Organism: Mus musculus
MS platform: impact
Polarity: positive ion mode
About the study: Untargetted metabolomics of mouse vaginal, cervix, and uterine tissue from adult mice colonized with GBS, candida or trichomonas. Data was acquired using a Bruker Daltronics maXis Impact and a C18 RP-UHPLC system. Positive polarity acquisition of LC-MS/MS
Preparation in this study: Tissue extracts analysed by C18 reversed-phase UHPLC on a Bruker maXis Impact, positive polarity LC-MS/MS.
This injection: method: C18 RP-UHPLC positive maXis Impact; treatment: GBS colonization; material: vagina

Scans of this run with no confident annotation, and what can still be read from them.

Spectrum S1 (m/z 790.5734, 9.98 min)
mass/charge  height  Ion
86.0970  9  C5H12N+
146.9818  48  C2H5NaO4P+
184.0734  100
185.0758  9
585.5226  12
586.5244  7
605.4929  8
605.5562  5
607.5082  27
608.5092  10
623.4948  5
729.4808  18
731.4988  93  C41H73NaO7P+ (C3H9N lost)
732.5034  39
733.5037  10
780.5496  8
788.5584  16
790.5736  70  precursor
Best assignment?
Ion formula probably C44H82NNaO7P+.

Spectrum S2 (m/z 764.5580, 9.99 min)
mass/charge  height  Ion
146.9818  18  C2H5NaO4P+
164.0079  6  C2H8NNaO4P+
184.0730  100
185.0757  5
279.2671  4
625.5147  5
705.4853  17  C39H71NaO7P+ (C3H9N lost)
706.4913  7
709.4813  6
723.4930  4
762.5089  7
764.5544  14  precursor
What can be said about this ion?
Ion formula probably C42H80NNaO7P+.

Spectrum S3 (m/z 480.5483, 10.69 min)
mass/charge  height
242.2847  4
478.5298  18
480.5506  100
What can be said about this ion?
Ion formula probably C33H70N+. A better scan would help confirm this.

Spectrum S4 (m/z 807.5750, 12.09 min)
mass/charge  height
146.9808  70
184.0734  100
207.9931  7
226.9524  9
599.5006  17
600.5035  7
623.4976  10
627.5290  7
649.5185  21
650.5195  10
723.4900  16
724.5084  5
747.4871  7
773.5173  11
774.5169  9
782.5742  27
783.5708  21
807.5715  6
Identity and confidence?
Ion formula probably C46H81NO8P+. The selected precursor is its M+1 isotope peak.
